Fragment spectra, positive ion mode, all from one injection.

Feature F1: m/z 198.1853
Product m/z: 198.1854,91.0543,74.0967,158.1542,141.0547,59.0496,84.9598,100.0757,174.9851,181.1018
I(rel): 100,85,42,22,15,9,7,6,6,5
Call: Ion C12H24NO+, likely [M+H]+ of C12H23NO; structure open. Eluted at 4.6 min.
Peak formulas, by exact mass: 198.1854 = C12H24NO+ (precursor); 158.1542 = C9H20NO+ loss of C3H4; 100.0757 = C5H10NO+ loss of C7H14; 91.0543 = C7H7+; 74.0967 = C4H12N+; 59.0496 = C3H7O+

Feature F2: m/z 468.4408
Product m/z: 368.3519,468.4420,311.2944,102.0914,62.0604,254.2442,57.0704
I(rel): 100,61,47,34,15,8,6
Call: Tentatively CCCCCCCCCCCCCCCCCC(=O)OCCN1C(C)(C)CC(O)CC1(C)C or a related isomer (C29H57NO3, [M+H]+). Eluted at 8.1 min.
Chance of each structure for C29H57NO3 [M+H]+: 0.51 CCCCCCCCCCCCCCCCCC(=O)OCCN1C(C)(C)CC(O)CC1(C)C; 0.49 not listed
Peak formulas, by exact mass: 468.4420 = C29H58NO3+ (precursor); 368.3519 = C23H46NO2+; 311.2944 = C20H39O2+; 102.0914 = C5H12NO+; 62.0604 = C2H8NO+; 57.0704 = C4H9+

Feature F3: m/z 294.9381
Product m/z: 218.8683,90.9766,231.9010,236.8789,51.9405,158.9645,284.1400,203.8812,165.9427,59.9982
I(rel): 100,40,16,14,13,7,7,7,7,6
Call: Reads as inorganic or metal-containing ion. Eluted at 11.8 min.

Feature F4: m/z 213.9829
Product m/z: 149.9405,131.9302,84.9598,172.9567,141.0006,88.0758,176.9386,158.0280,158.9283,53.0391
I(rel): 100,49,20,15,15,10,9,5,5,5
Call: Reads as inorganic or metal-containing ion. Eluted at 6.8 min.

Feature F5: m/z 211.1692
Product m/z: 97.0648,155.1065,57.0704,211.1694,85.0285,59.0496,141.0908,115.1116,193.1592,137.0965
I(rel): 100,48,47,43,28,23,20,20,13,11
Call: Ion C13H23O2+, likely [M+H]+ of C13H22O2; structure open. Likely class: Organooxygen compounds. Eluted at 5.7 min.
Peak formulas, by exact mass: 211.1694 = C13H23O2+ (precursor); 193.1592 = C13H21O+ loss of H2O; 155.1065 = C9H15O2+ loss of C4H8; 141.0908 = C8H13O2+ loss of C5H10; 137.0965 = C9H13O+ loss of C4H10O; 115.1116 = C7H15O+ loss of C6H8O; 97.0648 = C6H9O+; 85.0285 = C4H5O2+; 59.0496 = C3H7O+; 57.0704 = C4H9+

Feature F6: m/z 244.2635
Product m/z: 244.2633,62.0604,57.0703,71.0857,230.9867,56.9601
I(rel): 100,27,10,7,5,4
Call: Ion C15H34NO+, likely [M+H]+ of C15H33NO; structure open. Eluted at 5.3 min.
Chance of each structure for C15H33NO [M+H]+: 0.11 2-(tridecan-2-ylamino)ethanol, CCCCCCCCCCCC(C)NCCO; 0.07 laurixamine, CCCCCCCCCCCCOCCCN; 0.04 2-(11-methyldodecoxy)ethanamine, CC(C)CCCCCCCCCCOCCN; 0.78 not listed
Peak formulas, by exact mass: 244.2633 = C15H34NO+ (precursor); 71.0857 = C5H11+; 62.0604 = C2H8NO+; 57.0703 = C4H9+

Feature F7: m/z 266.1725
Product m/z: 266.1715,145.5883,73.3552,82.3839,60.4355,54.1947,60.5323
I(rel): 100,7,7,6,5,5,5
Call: Tentative composition C13H25NNaO3+. This ion alone may not settle the call. Eluted at 4.3 min.

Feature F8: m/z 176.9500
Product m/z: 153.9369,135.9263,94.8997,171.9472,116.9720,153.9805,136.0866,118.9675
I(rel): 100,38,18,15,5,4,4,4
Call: Reads as inorganic or metal-containing ion. Eluted at 11.9 min.

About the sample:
Instrument: Q Exactive
Study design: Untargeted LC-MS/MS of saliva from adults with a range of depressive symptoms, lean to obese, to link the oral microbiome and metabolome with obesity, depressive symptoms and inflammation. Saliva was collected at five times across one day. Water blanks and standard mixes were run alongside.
Run details: run type: blank
Project: SEED - Saliva Dataset
